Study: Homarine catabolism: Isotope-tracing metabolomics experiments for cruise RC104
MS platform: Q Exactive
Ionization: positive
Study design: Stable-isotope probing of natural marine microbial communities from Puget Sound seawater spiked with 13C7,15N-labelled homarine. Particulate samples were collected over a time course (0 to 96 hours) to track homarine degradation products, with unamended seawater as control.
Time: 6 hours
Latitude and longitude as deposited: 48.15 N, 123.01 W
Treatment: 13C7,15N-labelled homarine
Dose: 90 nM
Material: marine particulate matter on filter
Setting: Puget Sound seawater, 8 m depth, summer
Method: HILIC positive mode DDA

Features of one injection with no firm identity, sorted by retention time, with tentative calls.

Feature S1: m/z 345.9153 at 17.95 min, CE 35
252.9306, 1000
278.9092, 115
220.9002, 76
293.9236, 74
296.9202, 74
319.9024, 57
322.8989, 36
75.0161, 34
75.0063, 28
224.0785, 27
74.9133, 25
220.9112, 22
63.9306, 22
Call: Reads as inorganic or metal-containing ion.

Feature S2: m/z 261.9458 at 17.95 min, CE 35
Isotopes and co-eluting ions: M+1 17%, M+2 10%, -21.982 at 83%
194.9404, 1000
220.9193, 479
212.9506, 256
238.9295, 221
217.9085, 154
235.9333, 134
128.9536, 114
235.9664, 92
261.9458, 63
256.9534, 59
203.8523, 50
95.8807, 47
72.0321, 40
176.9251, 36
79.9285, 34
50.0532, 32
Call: Reads as inorganic or metal-containing ion.

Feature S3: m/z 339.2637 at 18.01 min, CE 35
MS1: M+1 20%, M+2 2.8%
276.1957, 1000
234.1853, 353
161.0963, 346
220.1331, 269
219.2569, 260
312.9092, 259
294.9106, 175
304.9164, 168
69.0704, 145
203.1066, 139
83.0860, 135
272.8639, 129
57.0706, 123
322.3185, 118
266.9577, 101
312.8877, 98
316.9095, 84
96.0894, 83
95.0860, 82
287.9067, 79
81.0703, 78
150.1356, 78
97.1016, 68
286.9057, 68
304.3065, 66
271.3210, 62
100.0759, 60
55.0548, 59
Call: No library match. Candidate ion formulas, none certain: C19H35N2O3+ (score 0.48, explains 38%). Fragments with one fitting formula: 100.0759 C5H10NO+, 97.1016 C7H13+, 95.0860 C7H11+, 83.0860 C6H11+, 81.0703 C6H9+, 69.0704 C5H9+, 55.0548 C4H7+.

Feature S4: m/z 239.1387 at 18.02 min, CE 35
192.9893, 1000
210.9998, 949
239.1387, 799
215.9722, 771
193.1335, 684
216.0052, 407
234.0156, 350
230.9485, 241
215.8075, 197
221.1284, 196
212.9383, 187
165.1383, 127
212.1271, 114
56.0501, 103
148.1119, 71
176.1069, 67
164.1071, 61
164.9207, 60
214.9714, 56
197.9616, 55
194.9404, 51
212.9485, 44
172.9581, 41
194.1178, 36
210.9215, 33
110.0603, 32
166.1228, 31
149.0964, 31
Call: Ion formula C12H19N2O3+; adduct and structure open. This scan alone may not settle the call. Some main peaks are unassigned, so the spectrum may be mixed. The spectrum may be mixed.

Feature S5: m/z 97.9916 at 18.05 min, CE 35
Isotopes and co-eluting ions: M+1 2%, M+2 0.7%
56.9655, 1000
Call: Reads as inorganic or metal-containing ion. This scan alone may not settle the call.

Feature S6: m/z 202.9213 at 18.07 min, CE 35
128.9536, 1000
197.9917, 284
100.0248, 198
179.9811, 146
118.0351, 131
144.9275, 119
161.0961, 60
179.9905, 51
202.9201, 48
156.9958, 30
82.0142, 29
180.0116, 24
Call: Reads as inorganic or metal-containing ion.

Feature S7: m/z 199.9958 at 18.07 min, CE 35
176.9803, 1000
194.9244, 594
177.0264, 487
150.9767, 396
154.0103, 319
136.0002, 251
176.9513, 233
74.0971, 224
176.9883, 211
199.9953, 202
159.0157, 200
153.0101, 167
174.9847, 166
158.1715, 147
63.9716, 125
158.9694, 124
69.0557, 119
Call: Reads as inorganic or metal-containing ion. The spectrum may be mixed.

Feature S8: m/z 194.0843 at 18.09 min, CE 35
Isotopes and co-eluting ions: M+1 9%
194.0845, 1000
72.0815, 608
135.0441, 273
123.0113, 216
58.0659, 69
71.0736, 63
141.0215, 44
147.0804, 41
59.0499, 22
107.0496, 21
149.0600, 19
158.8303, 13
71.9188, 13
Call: Best ion formula, uncertain: C7H16NO3S+.
Peak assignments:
  58.0659 C3H8N+
  72.0815 C4H10N+
  123.0113 C3H7O3S+ loss of C4H9N
  194.0845 C7H16NO3S+ precursor

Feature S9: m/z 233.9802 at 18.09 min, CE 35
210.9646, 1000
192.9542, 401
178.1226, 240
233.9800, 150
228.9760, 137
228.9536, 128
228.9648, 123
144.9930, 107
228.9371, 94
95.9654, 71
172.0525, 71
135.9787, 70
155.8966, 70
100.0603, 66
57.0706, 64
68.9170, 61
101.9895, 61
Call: Reads as inorganic or metal-containing ion. The spectrum may be mixed.

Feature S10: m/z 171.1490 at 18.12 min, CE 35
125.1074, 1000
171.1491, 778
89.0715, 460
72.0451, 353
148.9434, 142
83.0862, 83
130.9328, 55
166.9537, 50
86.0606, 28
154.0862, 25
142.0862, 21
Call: Likely formula C9H18N2O ([M+H]+, ion C9H19N2O+). This scan alone may not settle the call. The spectrum may be mixed.
Structure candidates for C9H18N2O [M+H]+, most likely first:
  3-Cyclohexyl-1,1-dimethylurea, CN(C)C(=O)NC1CCCCC1, p=0.14
  something else, p=0.86
Peak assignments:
  72.0451 C3H6NO+ loss of C6H13N
  83.0862 C6H11+ loss of C3H8N2O
  89.0715 C3H9N2O+ loss of C6H10
  125.1074 C7H13N2+ loss of C2H6O
  171.1491 C9H19N2O+ precursor

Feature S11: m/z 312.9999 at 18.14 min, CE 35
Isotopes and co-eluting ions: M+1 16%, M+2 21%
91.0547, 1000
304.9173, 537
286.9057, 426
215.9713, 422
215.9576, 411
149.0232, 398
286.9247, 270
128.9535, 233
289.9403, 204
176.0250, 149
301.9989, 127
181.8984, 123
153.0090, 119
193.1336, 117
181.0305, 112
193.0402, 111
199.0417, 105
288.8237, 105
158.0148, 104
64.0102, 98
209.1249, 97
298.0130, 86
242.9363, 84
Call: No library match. No confident formula. Fragments with one fitting formula: 149.0232 C8H5O3+, 91.0547 C7H7+.

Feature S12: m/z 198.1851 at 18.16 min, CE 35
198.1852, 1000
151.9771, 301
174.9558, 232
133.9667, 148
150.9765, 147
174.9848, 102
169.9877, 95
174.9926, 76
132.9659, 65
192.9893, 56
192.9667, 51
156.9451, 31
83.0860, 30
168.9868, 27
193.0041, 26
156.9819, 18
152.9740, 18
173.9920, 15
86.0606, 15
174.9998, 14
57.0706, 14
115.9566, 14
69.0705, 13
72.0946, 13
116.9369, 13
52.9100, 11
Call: Reads as inorganic or metal-containing ion. The spectrum may be mixed.

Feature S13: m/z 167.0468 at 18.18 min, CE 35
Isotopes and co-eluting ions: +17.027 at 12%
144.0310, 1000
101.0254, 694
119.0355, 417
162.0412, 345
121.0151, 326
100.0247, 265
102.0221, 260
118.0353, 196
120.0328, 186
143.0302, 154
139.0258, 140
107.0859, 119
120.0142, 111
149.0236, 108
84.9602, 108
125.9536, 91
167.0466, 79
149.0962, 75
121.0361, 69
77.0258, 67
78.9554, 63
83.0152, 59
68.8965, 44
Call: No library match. No confident formula.

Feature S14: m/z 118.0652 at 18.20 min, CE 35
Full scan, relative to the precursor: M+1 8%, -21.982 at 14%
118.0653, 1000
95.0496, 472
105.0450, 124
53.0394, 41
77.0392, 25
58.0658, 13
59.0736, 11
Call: Best ion formula, uncertain: C8H8N+.

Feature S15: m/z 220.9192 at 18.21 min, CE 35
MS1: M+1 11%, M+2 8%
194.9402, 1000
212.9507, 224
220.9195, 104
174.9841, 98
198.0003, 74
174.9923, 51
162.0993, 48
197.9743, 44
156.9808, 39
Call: Reads as inorganic or metal-containing ion.

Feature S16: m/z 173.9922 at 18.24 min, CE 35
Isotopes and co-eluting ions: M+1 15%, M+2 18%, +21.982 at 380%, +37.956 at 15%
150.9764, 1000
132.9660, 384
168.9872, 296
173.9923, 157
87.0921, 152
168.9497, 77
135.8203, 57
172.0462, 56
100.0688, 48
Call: Reads as inorganic or metal-containing ion.

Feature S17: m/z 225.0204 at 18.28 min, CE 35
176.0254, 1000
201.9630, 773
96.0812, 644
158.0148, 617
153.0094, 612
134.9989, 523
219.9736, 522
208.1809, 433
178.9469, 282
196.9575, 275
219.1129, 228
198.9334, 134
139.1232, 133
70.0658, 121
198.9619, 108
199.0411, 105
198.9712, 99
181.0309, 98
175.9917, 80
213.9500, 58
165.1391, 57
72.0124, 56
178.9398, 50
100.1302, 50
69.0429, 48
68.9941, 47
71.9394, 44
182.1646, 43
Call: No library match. No confident formula. The spectrum may be mixed.

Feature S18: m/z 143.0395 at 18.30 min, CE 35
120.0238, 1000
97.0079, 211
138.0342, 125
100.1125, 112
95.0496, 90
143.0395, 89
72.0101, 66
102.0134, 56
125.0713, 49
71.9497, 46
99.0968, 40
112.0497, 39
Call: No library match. No confident formula. Fragments with one fitting formula: 95.0496 C6H7O+. The spectrum may be mixed.

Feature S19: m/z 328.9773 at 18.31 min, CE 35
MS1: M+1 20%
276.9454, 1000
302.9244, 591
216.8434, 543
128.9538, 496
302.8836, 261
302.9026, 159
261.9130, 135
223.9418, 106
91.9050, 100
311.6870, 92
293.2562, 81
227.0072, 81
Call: Reads as inorganic or metal-containing ion.
